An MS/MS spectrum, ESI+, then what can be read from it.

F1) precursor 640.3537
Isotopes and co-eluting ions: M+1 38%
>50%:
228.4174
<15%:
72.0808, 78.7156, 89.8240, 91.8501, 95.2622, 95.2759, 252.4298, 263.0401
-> Tentative composition C26H46N11O8+. Another ion of the same compound would help confirm this. Much of the strong signal is not assigned to this ion. RT 6.9 min. Collision energy 50.

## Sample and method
MS platform: Thermo Orbitrap Exploris 240
Run details: run type: pooled QC; material: Bacterial cells
Data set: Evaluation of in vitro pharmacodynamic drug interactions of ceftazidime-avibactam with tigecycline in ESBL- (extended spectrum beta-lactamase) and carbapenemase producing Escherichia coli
